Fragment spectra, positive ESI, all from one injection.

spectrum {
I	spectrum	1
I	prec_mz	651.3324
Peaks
116.0692: 5,
162.0902: 7,
167.0820: 7 = C8H11N2O2+,
183.1489: 5 = C10H19N2O+,
184.1059: 12,
195.0748: 8,
195.1124: 2,
211.1414: 4 = C6H19N4O4+,
212.1025: 47 = C9H14N3O3+,
213.1076: 4,
217.1335: 10 = C13H17N2O+,
218.1377: 3,
229.1544: 100 = C11H21N2O3+,
230.1578: 14,
231.1576: 2,
244.1278: 3,
245.1262: 5,
246.1310: 2,
261.1599: 6 = C15H21N2O2+,
262.1632: 4,
263.1375: 5,
264.1320: 5,
289.1533: 4,
292.1257: 4 = C9H18N5O6+,
309.1438: 14,
310.1465: 3,
326.1739: 3,
326.2059: 7,
327.1761: 2,
343.1948: 5,
360.1888: 7,
361.1930: 2,
423.2169: 5,
440.2482: 21,
441.2502: 5,
634.3012: 2
}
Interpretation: Ion C30H47N6O10+, likely [M+H]+ of C30H46N6O10; structure open. This scan alone may not settle the call. It comes off at 4.0 min.

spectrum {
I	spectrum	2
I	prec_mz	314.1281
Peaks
154.0644: 3,
169.0759: 4,
181.0749: 14 = C12H9N2+,
182.0837: 100,
183.0861: 14,
314.1281: 16 = C20H16N3O+ (precursor)
}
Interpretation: Tentatively 3-(9H-pyrido[3,4-b]indol-1-ylmethyl)-1,3-dihydroindol-2-one, O=C1Nc2ccccc2C1Cc1nccc2c1[nH]c1ccccc12 (C20H15N3O, [M+H]+). It comes off at 4.0 min.
Chance of each structure for C20H15N3O [M+H]+: 3-(9H-pyrido[3,4-b]indol-1-ylmethyl)-1,3-dihydroindol-2-one, O=C1Nc2ccccc2C1Cc1nccc2c1[nH]c1ccccc12, p=0.66; none of these, p=0.34

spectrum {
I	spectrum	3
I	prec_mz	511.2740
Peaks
86.0957: 11 = C5H12N+,
110.0714: 11 = C5H8N3+,
116.0702: 69 = C5H10NO2+,
117.0723: 8,
120.0808: 7 = C8H10N+,
121.0851: 8 = C5H13O3+,
129.0998: 15,
130.0630: 8,
147.0713: 8,
158.0589: 7,
158.0800: 13,
172.0033: 7,
181.0929: 7 = C4H13N4O4+,
183.1499: 15 = C10H19N2O+,
211.1444: 8 = C11H19N2O2+,
213.1240: 12 = C10H17N2O3+,
229.1530: 45 = C11H21N2O3+,
231.1371: 8 = C15H19O2+,
238.0352: 8 = C10H8NO6+,
239.1403: 19 = C12H19N2O3+,
245.1161: 13,
246.1194: 7,
254.1264: 9,
255.1330: 30,
256.1329: 7 = C16H18NO2+,
257.1526: 7,
263.1369: 10,
266.1726: 7,
283.1275: 100,
284.1327: 13,
326.2056: 19 = C16H28N3O4+,
336.1864: 7,
342.1847: 8 = C12H28N3O8+,
368.2154: 9,
396.1605: 9,
397.1482: 7
}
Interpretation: Ion C24H39N4O8+, likely [M+H]+ of C24H38N4O8; structure open. It comes off at 4.0 min.

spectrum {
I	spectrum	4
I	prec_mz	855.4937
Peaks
169.1342: 3,
195.1122: 3,
197.1274: 7,
199.1068: 5,
229.1570: 5,
263.1386: 17,
264.1429: 3,
280.1674: 2,
296.1971: 6 = C15H26N3O3+,
298.1754: 18,
299.1774: 3,
326.2053: 4,
360.1906: 100,
361.1934: 21,
369.2480: 7,
379.2339: 2,
395.2656: 5,
397.2430: 29,
398.2455: 7,
459.2591: 4,
468.3158: 7,
478.3013: 6,
496.3103: 32,
497.3122: 8,
593.3640: 4,
624.2446: 2,
855.4929: 13 = C43H67N8O10+ (precursor)
}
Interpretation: Tentatively CC(C)C(NC(=O)C(NC(=O)C1CCCN1C(=O)C(N)C(C)O)C(C)C)C(=O)NC(C(=O)N1CCCC1C(=O)N1CCCC1C(=O)NC(Cc1ccccc1)C(=O)O)C(C)C or a related isomer (C43H66N8O10, [M+H]+). It comes off at 4.0 min.
Chance of each structure for C43H66N8O10 [M+H]+: CC(C)C(NC(=O)C(NC(=O)C1CCCN1C(=O)C(N)C(C)O)C(C)C)C(=O)NC(C(=O)N1CCCC1C(=O)N1CCCC1C(=O)NC(Cc1ccccc1)C(=O)O)C(C)C, p=0.60; none of these, p=0.40

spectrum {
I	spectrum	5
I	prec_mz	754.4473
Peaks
169.1333: 10 = C9H17N2O+,
195.1123: 3,
197.1280: 26 = C10H17N2O2+,
198.1306: 3,
217.1333: 2,
229.1531: 5 = C11H21N2O3+,
263.1386: 24 = C14H19N2O3+,
264.1404: 5,
294.1793: 2,
296.1958: 31,
297.2002: 6,
326.2055: 2,
360.1912: 100,
361.1932: 23,
362.1961: 3,
367.2700: 6,
393.2484: 3,
395.2639: 11,
396.2666: 3,
459.2581: 5,
492.3159: 6,
752.4045: 3,
754.4449: 14 = C39H60N7O8+ (precursor)
}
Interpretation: Ion C39H60N7O8+, likely [M+H]+ of C39H59N7O8; structure open. Likely class: Polypeptides. It comes off at 4.0 min.
Chance of each structure for C39H59N7O8 [M+H]+: CC(C)C(N)C(=O)N1CCCC1C(=O)NC(C(=O)NC(C(=O)N1CCCC1C(=O)N1CCCC1C(=O)NC(Cc1ccccc1)C(=O)O)C(C)C)C(C)C (in silico), p=0.12; none of these, p=0.88

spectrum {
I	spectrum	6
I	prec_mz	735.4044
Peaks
116.0700: 22 = C5H10NO2+,
120.0807: 10 = C8H10N+,
136.0753: 26 = C8H10NO+,
183.1495: 9 = C10H19N2O+,
185.1642: 21 = C10H21N2O+,
211.1441: 12 = C11H19N2O2+,
213.1220: 7,
213.1597: 29 = C11H21N2O2+,
217.1332: 64 = C13H17N2O+,
218.1344: 12,
229.1540: 17 = C11H21N2O3+,
233.1289: 8 = C13H17N2O2+,
244.1288: 5 = C10H18N3O4+,
245.1277: 100 = C14H17N2O2+,
246.1302: 13,
261.1248: 19,
263.1383: 26,
267.1244: 6,
277.1651: 8,
310.2144: 5,
326.2068: 21,
327.2090: 5,
358.2153: 6,
360.1904: 73,
361.1938: 19,
362.1978: 6,
376.2216: 8,
380.1944: 6,
388.1843: 9,
408.1907: 21,
409.1968: 6,
473.2721: 10,
523.2521: 31,
524.2557: 9,
733.4009: 7,
735.4015: 7 = C39H55N6O8+ (precursor)
}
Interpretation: Tentatively CC(C)CC(N)C(=O)NC(C(=O)NC(Cc1ccc(O)cc1)C(=O)N1CCCC1C(=O)NC(Cc1ccccc1)C(=O)N1CCCC1C(=O)O)C(C)C or a related isomer (C39H54N6O8, [M+H]+). It comes off at 4.0 min.
Chance of each structure for C39H54N6O8 [M+H]+: CC(C)CC(N)C(=O)NC(C(=O)NC(Cc1ccc(O)cc1)C(=O)N1CCCC1C(=O)NC(Cc1ccccc1)C(=O)N1CCCC1C(=O)O)C(C)C, p=0.38; CCC(C)C(NC(=O)C(N)C(C)C)C(=O)NC(Cc1ccc(O)cc1)C(=O)N1CCCC1C(=O)NC(Cc1ccccc1)C(=O)N1CCCC1C(=O)O (in silico), p=0.03; none of these, p=0.59

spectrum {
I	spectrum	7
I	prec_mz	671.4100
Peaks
120.0812: 5 = C8H10N+,
126.0548: 4 = C6H8NO2+,
167.1182: 2,
171.1488: 3,
195.1123: 4,
199.1436: 4 = C10H19N2O2+,
217.1333: 7 = C13H17N2O+,
245.1281: 10 = C14H17N2O2+,
263.1383: 18,
264.1416: 2,
279.1690: 8,
342.1800: 4,
360.1913: 48,
361.1940: 10,
362.1962: 2,
376.2224: 18,
377.2250: 4,
473.2754: 100,
474.2783: 26,
475.2785: 4
}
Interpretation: Tentatively CC(C)CC(NC(=O)C(Cc1ccccc1)NC(=O)C1CCCN1C(=O)C1CCCN1C(=O)C(NC(=O)C(N)C(C)C)C(C)C)C(=O)O or a related isomer (C35H54N6O7, [M+H]+). Likely class: Polypeptides. It comes off at 4.1 min.
Chance of each structure for C35H54N6O7 [M+H]+: CC(C)CC(NC(=O)C(Cc1ccccc1)NC(=O)C1CCCN1C(=O)C1CCCN1C(=O)C(NC(=O)C(N)C(C)C)C(C)C)C(=O)O, p=0.58; CCC(C)C(NC(=O)C(Cc1ccccc1)NC(=O)C1CCCN1C(=O)C1CCCN1C(=O)C(NC(=O)C(N)C(C)C)C(C)C)C(=O)O (in silico), p=0.05; none of these, p=0.37

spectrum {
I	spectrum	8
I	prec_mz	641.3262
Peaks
110.0719: 3,
116.0712: 5 = C5H10NO2+,
120.0809: 5 = C8H10N+,
129.1007: 3,
183.1496: 11 = C10H19N2O+,
211.1436: 5 = C11H19N2O2+,
213.1246: 2,
217.1328: 14 = C13H17N2O+,
218.1356: 2,
229.1540: 100 = C11H21N2O3+,
230.1576: 16,
238.1182: 5 = C11H16N3O3+,
244.1291: 3,
245.1273: 4,
263.0969: 2,
263.1354: 2,
266.1128: 33,
267.1169: 7,
268.1599: 2,
274.1540: 2,
284.1067: 3,
302.1473: 2,
326.2072: 11,
327.2093: 3,
340.0855: 2,
351.2013: 4,
360.1923: 2,
376.1811: 3,
376.2224: 3,
385.1857: 15,
386.1884: 7,
413.1801: 6,
414.1804: 4,
595.3209: 2,
641.3286: 2 = C32H45N6O8+ (precursor)
}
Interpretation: Best ion formula, uncertain: C32H45N6O8+. This scan alone may not settle the call. It comes off at 4.1 min.

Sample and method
Source given for the study: environmental samples
Acquired on: maXis
Preparation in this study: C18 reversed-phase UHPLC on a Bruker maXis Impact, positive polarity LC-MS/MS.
Material: bacterial isolate
Setting: cave
Study: Cave Bacteria Metabolic Profiling
